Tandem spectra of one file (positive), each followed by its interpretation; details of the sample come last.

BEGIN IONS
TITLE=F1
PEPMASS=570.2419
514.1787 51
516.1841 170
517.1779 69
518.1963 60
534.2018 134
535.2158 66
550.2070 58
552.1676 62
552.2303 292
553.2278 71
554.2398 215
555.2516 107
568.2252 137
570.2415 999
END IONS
Losses from the precursor: H2O to 552.2303, C4H8 to 514.1787. Eluted at 222 s.

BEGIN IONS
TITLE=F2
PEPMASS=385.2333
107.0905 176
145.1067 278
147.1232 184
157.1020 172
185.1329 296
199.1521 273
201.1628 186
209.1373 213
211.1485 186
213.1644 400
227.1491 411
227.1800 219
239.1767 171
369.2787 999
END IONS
Losses from the precursor: C6H10O4 to 239.1767. By mass alone: 147.1232 C5H15N4O+, 145.1067 C5H13N4O+. Eluted at 335 s.

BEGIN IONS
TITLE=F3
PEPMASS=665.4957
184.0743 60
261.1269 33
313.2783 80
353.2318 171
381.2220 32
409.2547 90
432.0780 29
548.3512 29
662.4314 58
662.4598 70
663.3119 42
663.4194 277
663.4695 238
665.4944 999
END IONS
Ion formula probably C37H70NaO8+. This scan alone may not settle the call. Eluted at 475 s.

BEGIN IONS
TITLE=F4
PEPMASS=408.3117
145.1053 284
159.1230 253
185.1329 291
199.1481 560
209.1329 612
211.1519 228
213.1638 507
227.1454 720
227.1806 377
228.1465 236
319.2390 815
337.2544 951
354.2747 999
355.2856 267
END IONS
Ion C24H42NO4+, likely [M+H]+ of C24H41NO4; structure open. Likely class: Steroids and steroid derivatives. Eluted at 274 s.
Chance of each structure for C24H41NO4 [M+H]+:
  CC(CCC(N)=O)C1CCC2C3C(O)CC4CC(O)CCC4(C)C3CC(O)C12C (0.45)
  CC(CCC(=O)O)C1CCC2C3C(O)CC4CC(N)CCC4(C)C3CC(O)C12C (0.05)
  something else (0.50)
Peaks:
  355.2856 = C21H39O4+ loss of C3H3N
  337.2544 = C24H33O+ loss of H9NO3
  319.2390 = C24H31+ loss of H11NO4
  213.1638 = C16H21+
  209.1329 = C16H17+
  199.1481 = C15H19+
  185.1329 = C14H17+

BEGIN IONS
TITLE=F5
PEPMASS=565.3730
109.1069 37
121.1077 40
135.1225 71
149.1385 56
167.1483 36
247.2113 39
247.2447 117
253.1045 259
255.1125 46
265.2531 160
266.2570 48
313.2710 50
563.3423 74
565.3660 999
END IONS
By mass alone: 149.1385 C5H17N4O+. Eluted at 453 s.

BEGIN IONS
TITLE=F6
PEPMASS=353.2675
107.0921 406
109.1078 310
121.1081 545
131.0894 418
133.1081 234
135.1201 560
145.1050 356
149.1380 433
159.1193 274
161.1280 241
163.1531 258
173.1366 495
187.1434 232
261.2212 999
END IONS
Ion formula probably C21H37O4+. Some main peaks are unassigned, so the spectrum may be mixed. Eluted at 392 s.

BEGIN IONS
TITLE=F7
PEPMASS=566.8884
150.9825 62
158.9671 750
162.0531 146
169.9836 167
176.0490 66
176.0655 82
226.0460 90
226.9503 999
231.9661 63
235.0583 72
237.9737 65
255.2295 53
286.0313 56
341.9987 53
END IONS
Likely salt cluster ion: C8O8F12Na5+. This scan alone may not settle the call. Eluted at 20 s.

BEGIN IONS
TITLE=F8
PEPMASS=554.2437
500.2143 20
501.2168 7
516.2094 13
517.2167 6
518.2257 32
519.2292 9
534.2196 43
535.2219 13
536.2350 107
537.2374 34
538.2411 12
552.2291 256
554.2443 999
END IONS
Losses from the precursor: H2O to 536.2350, 2 H2O to 518.2257. Candidate ion formulas, none certain: C23H40NO14+, score 0.80. If right, neutral C23H39NO14, [M+H]+. If C23H40NO14+: assigned ions: 536.2350 C23H38NO13+, 518.2257 C23H36NO12+, 500.2143 C23H34NO11+. Eluted at 222 s.

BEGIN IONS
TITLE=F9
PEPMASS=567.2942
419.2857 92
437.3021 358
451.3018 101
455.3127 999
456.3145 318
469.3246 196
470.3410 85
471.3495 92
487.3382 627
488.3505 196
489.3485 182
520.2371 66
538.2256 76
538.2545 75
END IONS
Ion formula probably C28H48NaO8S+. This scan alone may not settle the call. Eluted at 315 s.
Peaks:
  487.3382 = C28H48NaO5+ loss of SO3
  469.3246 = C28H46NaO4+ loss of H2O4S
  419.2857 = C22H43O5S+

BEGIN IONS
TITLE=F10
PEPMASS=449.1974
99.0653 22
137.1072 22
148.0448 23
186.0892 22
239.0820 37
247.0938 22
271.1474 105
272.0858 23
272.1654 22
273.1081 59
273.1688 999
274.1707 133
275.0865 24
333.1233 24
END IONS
Ion C18H34NaO11+, likely [M+Na]+ of C18H34O11; structure open. This scan alone may not settle the call. Eluted at 174 s.

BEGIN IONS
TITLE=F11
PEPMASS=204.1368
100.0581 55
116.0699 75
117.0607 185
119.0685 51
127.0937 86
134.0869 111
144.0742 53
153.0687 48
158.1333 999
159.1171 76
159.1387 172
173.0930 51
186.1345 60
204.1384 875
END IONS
By mass alone: 159.1171 C12H15+. Eluted at 22 s.

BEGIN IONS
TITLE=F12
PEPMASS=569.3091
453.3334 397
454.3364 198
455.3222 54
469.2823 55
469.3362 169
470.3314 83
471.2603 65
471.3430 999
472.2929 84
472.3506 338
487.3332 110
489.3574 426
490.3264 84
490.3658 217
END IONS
Ion C28H50NaO8S+, likely [M+Na]+ of C28H50O8S; structure open. Likely class: Steroids and steroid derivatives. This scan alone may not settle the call. Eluted at 309 s.
Peaks:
  489.3574 = C28H50NaO5+ loss of SO3
  471.3430 = C28H48NaO4+ loss of H2O4S
  455.3222 = C26H47O4S+
  453.3334 = C25H50NaO3S+

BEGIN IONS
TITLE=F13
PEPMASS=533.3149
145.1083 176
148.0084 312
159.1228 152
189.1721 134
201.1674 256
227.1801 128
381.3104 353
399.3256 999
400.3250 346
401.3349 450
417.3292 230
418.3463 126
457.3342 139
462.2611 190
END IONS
Tentatively CC(CCCC(C)(O)COS(=O)(=O)O)C1CCC2C3C(O)CC4CC(O)CCC4(C)C3CC(O)C12C or a related isomer (C27H48O8S, [M+H]+). Some main peaks are unassigned, so the spectrum may be mixed. Eluted at 317 s.

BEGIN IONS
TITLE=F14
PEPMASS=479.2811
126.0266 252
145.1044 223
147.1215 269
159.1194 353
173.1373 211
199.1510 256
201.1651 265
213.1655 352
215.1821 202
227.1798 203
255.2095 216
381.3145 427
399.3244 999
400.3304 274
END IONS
Ion C27H43O5S+, likely [M+H-2H2O]+ of C27H46O7S; structure open. Likely class: Steroids and steroid derivatives. Eluted at 284 s.
Peaks:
  399.3244 = C27H43O2+ loss of SO3
  381.3145 = C27H41O+ loss of H2O4S
  255.2095 = C19H27+
  227.1798 = C17H23+
  215.1821 = C13H27S+
  199.1510 = C12H23S+
  159.1194 = C9H19S+
  147.1215 = C8H19S+
  145.1044 = C8H17S+

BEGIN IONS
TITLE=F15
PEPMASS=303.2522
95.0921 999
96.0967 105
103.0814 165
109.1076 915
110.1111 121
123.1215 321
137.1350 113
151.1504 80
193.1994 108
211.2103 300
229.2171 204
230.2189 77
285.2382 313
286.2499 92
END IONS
Ion formula probably C17H35O4+. Some main peaks are unassigned, so the spectrum may be mixed. Eluted at 389 s.

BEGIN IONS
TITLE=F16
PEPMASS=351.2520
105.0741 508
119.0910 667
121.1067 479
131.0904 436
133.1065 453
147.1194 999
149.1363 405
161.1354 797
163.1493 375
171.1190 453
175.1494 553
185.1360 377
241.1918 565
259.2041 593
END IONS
Ion formula probably C21H35O4+. Some main peaks are unassigned, so the spectrum may be mixed. Eluted at 377 s.

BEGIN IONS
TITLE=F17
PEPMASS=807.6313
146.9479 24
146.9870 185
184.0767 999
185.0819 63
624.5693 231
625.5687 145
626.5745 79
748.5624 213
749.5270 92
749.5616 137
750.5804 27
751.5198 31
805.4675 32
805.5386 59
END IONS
Ion formula probably C47H88N2O6P+. This scan alone may not settle the call. Eluted at 472 s.
Peaks:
  749.5616 = C43H78N2O6P+ loss of C4H10
  748.5624 = C44H79NO6P+ loss of C3H9N
  624.5693 = C42H74NO2+
  184.0767 = C12H10NO+

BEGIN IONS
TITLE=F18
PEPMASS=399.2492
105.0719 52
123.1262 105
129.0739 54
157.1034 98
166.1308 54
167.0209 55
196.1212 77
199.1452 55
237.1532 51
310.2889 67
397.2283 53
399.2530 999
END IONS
Ion formula probably C23H36NaO4+. This ion alone may not settle the call. Eluted at 392 s.

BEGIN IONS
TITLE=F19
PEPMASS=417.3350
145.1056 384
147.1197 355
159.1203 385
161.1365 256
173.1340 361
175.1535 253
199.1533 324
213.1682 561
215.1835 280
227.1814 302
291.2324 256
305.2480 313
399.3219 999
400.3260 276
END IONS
Composition C27H45O3+; not identified further. Some main peaks are unassigned, so the spectrum may be mixed. Eluted at 281 s.

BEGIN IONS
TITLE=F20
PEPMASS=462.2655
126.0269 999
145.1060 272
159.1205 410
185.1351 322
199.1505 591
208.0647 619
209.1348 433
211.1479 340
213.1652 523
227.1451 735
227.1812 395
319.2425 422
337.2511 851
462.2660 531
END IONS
Ion formula probably C26H40NO4S+. Eluted at 230 s.
Peaks:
  462.2660 = C26H40NO4S+ (precursor)
  337.2511 = C24H33O+
  227.1451 = C13H23OS+
  211.1479 = C16H19+
  209.1348 = C13H21S+
  208.0647 = C7H14NO4S+
  199.1505 = C12H23S+
  185.1351 = C11H21S+
  159.1205 = C9H19S+

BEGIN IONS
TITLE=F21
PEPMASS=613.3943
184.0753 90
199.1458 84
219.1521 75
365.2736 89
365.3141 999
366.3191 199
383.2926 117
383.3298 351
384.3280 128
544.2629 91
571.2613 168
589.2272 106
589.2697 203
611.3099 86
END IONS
Composition C33H57O10+; not identified further. This scan alone may not settle the call. Eluted at 304 s.

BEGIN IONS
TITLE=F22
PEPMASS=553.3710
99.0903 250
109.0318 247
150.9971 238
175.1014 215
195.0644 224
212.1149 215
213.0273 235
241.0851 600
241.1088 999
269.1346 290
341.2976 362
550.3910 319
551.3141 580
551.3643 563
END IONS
By mass alone: 99.0903 C5H11N2+. Eluted at 471 s.

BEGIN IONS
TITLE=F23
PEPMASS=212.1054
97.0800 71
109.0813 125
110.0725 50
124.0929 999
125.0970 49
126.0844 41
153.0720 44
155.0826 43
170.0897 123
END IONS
Composition C7H19NO4P+; not identified further. This scan alone may not settle the call. Some main peaks are unassigned, so the spectrum may be mixed. Eluted at 21 s.

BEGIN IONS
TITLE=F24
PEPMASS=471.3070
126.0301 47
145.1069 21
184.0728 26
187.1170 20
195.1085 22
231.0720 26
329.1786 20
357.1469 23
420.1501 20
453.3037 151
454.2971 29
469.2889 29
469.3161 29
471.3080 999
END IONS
Ion formula probably C27H44NaO5+. This scan alone may not settle the call. Eluted at 340 s.

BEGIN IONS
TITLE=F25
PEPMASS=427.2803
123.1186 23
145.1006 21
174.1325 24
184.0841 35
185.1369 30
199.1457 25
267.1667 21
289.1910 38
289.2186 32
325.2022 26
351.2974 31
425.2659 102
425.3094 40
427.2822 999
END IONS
Composition C25H40NaO4+; not identified further. This ion alone may not settle the call. Eluted at 418 s.

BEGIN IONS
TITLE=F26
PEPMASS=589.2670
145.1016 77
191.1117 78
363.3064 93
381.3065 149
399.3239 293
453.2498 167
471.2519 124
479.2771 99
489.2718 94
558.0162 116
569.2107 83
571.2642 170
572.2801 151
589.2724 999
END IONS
By mass alone: 145.1016 C11H13+. Eluted at 291 s.

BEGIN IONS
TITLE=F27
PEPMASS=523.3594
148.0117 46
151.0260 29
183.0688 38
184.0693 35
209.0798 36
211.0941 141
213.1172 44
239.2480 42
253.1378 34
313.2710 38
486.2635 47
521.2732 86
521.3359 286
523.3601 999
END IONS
Composition C28H52NaO7+; not identified further. This scan alone may not settle the call. Eluted at 462 s.

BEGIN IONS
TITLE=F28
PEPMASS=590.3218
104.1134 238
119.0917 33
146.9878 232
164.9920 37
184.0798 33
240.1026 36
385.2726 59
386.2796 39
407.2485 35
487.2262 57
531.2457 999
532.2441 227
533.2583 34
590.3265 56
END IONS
A weak lead: LPC 22:6, C30H50NO7P, [M+Na]+. Eluted at 346 s.
Peaks:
  590.3265 = C30H50NNaO7P+ (precursor)
  532.2441 = C26H40NNaO7P+ loss of C4H10
  531.2457 = C27H41NaO7P+ loss of C3H9N

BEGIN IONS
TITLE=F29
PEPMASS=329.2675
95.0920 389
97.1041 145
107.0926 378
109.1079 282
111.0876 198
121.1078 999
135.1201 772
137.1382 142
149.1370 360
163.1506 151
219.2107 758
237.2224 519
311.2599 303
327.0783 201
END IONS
Ion formula probably C19H37O4+. Some main peaks are unassigned, so the spectrum may be mixed. Eluted at 399 s.

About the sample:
Source given for the study: animalia
Acquired on: maXis
Preparation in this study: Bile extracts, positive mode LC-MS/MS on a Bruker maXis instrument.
Material: bile
Method: positive mode LC-MS/MS, maXis
Dataset: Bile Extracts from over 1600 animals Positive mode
Keywords: Bile Acids, Animals, Bile Salts
Repository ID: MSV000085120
